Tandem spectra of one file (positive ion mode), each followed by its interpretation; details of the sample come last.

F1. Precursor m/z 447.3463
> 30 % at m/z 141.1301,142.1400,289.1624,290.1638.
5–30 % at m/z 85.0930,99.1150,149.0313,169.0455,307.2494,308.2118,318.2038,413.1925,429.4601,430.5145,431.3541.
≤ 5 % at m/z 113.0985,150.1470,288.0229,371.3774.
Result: Best ion formula, uncertain: C28H47O4+. Much of the strong signal is not assigned to this ion. Elutes at 17.0 min.

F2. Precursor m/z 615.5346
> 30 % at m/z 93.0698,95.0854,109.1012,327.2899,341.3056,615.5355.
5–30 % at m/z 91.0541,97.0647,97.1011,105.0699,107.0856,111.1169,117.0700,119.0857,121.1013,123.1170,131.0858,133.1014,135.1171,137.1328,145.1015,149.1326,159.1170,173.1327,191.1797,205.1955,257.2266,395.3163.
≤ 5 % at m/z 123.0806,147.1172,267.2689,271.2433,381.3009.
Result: Best ion formula, uncertain: C40H71O4+. Likely class: Glycerolipids. (p = 0.87). Elutes at 17.7 min.
Peaks:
91.0541 C7H7+
93.0698 C7H9+
95.0854 C7H11+
97.0647 C6H9O+
97.1011 C7H13+
105.0699 C8H9+
107.0856 C8H11+
109.1012 C8H13+
111.1169 C8H15+
117.0700 C9H9+
119.0857 C9H11+
121.1013 C9H13+
123.1170 C9H15+
131.0858 C10H11+
133.1014 C10H13+
135.1171 C10H15+
137.1328 C10H17+
145.1015 C11H13+
149.1326 C11H17+
159.1170 C12H15+
173.1327 C13H17+
191.1797 C14H23+
205.1955 C15H25+
257.2266 C19H29+
267.2689 C18H35O+
327.2899 C20H39O3+
341.3056 C21H41O3+
395.3163 C24H43O4+
615.5355 C40H71O4+ precursor

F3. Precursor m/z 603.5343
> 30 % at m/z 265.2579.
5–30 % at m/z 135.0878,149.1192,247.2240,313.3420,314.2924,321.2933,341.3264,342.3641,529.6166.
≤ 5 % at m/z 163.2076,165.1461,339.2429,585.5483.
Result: Best ion formula, uncertain: C39H71O4+. Much of the strong signal is not assigned to this ion. Elutes at 17.2 min.

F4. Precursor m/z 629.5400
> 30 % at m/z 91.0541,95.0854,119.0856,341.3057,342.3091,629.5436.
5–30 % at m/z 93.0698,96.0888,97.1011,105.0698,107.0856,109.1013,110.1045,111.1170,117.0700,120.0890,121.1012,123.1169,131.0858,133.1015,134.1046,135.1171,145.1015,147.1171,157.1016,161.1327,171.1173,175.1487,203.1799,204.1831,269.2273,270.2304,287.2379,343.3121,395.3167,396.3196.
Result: Low-mass fragments fit 171.1173 C13H15+, 161.1327 C12H17+, 157.1016 C12H13+, 147.1171 C11H15+, 145.1015 C11H13+, 135.1171 C10H15+, 133.1015 C10H13+, 131.0858 C10H11+, 123.1169 C9H15+, 121.1012 C9H13+, 119.0856 C9H11+, 117.0700 C9H9+, 111.1170 C8H15+, 109.1013 C8H13+, 107.0856 C8H11+, 105.0698 C8H9+, 97.1011 C7H13+, 95.0854 C7H11+, 93.0698 C7H9+, 91.0541 C7H7+. Elutes at 17.3 min.

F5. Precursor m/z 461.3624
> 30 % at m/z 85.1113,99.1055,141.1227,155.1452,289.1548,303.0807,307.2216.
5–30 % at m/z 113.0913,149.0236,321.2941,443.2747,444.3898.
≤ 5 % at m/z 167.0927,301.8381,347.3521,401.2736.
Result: Best ion formula, uncertain: C29H49O4+. A better scan would help confirm this. Much of the strong signal is not assigned to this ion. Elutes at 16.9 min.

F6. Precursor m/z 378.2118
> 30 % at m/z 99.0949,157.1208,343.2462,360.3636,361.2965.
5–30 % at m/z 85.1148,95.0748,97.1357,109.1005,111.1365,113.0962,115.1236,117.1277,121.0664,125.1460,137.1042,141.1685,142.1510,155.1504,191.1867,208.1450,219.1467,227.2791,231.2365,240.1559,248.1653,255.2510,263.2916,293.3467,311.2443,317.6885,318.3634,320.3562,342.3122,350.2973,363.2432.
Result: Low-mass fragments fit 117.1277 C7H17O+, 115.1236 C6H15N2+, 113.0962 C7H13O+. Elutes at 18.1 min.

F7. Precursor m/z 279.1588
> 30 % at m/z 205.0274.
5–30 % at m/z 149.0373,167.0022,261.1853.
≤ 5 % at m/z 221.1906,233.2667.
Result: Composition C16H23O4+; not identified further. A better scan would help confirm this. Much of the strong signal is not assigned to this ion. Elutes at 17.6 min.

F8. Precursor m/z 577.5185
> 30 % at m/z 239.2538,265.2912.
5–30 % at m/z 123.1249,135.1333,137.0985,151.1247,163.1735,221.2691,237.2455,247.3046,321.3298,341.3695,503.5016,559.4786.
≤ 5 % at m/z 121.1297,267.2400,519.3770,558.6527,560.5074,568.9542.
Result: Best ion formula, uncertain: C37H69O4+. A better scan would help confirm this. Elutes at 17.3 min.

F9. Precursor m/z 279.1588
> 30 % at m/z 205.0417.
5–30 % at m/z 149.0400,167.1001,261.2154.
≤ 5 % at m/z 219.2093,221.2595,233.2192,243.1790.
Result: Composition C16H23O4+; not identified further. A better scan would help confirm this. Much of the strong signal is not assigned to this ion. Elutes at 17.3 min.

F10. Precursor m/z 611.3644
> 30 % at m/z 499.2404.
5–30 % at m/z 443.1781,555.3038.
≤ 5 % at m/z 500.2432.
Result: Best ion formula, uncertain: C40H52O3P+. (p = 0.66). Elutes at 16.7 min.
Peaks:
443.1781 C28H28O3P+
499.2404 C32H36O3P+
555.3038 C36H44O3P+
Structure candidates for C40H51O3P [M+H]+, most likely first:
CC(C)(C)c1ccc(OP(Oc2ccc(-c3ccccc3)cc2)Oc2ccc(C(C)(C)C)cc2C(C)(C)C)c(C(C)(C)C)c1 (in silico): 0.10
not listed: 0.90

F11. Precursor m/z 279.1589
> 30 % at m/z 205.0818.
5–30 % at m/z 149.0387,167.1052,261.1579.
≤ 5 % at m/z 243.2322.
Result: Composition C16H23O4+; not identified further. A better scan would help confirm this. Much of the strong signal is not assigned to this ion. Elutes at 16.6 min.

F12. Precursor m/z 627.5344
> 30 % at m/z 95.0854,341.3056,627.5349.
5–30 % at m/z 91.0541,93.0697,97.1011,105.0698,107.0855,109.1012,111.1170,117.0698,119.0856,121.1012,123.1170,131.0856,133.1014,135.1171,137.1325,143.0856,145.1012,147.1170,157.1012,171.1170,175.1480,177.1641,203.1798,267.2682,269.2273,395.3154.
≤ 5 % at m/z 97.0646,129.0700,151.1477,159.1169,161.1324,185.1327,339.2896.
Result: Best ion formula, uncertain: C41H71O4+. Elutes at 18.0 min.
Peaks:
91.0541 C7H7+
93.0697 C7H9+
95.0854 C7H11+
97.0646 C6H9O+
97.1011 C7H13+
105.0698 C8H9+
107.0855 C8H11+
109.1012 C8H13+
111.1170 C8H15+
117.0698 C9H9+
119.0856 C9H11+
121.1012 C9H13+
123.1170 C9H15+
129.0700 C10H9+
131.0856 C10H11+
133.1014 C10H13+
135.1171 C10H15+
137.1325 C10H17+
143.0856 C11H11+
145.1012 C11H13+
147.1170 C11H15+
157.1012 C12H13+
161.1324 C12H17+
171.1170 C13H15+
175.1480 C13H19+
177.1641 C13H21+
185.1327 C14H17+
203.1798 C15H23+
267.2682 C18H35O+
269.2273 C20H29+
339.2896 C21H39O3+
341.3056 C21H41O3+
395.3154 C24H43O4+
627.5349 C41H71O4+ precursor

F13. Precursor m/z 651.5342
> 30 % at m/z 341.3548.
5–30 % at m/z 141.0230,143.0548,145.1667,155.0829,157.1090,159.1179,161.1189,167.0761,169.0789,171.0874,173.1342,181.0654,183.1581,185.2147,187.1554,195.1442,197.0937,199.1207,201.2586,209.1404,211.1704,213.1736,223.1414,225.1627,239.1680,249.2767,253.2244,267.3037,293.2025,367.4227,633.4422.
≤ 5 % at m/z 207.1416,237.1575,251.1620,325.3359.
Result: Composition C43H71O4+; not identified further. A better scan would help confirm this. Much of the strong signal is not assigned to this ion. Elutes at 17.1 min.

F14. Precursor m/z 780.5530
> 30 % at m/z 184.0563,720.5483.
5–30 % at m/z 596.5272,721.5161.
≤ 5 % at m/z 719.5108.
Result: Best ion formula, uncertain: C44H79NO8P+. Elutes at 17.8 min.

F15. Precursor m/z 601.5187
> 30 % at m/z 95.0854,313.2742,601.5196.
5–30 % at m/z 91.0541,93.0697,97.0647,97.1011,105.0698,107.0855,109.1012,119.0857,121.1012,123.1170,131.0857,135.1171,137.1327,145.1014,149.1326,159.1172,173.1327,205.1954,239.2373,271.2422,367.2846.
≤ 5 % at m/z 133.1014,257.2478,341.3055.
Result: Best ion formula, uncertain: C39H69O4+. Elutes at 16.7 min.
Peaks:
91.0541 C7H7+
93.0697 C7H9+
95.0854 C7H11+
97.0647 C6H9O+
97.1011 C7H13+
105.0698 C8H9+
107.0855 C8H11+
109.1012 C8H13+
119.0857 C9H11+
121.1012 C9H13+
123.1170 C9H15+
131.0857 C10H11+
133.1014 C10H13+
135.1171 C10H15+
137.1327 C10H17+
145.1014 C11H13+
149.1326 C11H17+
159.1172 C12H15+
173.1327 C13H17+
205.1954 C15H25+
239.2373 C16H31O+
271.2422 C20H31+
313.2742 C19H37O3+
367.2846 C22H39O4+
601.5196 C39H69O4+ precursor

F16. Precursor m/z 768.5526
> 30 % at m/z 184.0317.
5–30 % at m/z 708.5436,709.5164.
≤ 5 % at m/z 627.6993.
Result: Best ion formula, uncertain: C43H79NO8P+. A better scan would help confirm this. (p = 0.70). Elutes at 18.0 min.
Peaks:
709.5164 C41H74O7P+

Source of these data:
Source: Homo sapiens
Instrument: LTQ Orbitrap Velos
Study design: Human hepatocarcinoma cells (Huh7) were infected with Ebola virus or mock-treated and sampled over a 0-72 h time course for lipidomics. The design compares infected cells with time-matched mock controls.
Treatment: Ebola virus infection
Material: hepatocarcinoma cell line cells
Extract: chloroform/methanol lipid phase (MPLEx)
Time: 24 h
Method: lipidomics LC-MS/MS positive mode, LTQ Orbitrap Velos
Title: Hepatocarcinoma cell line Lipidome response to Ebola (GNPS)
Repository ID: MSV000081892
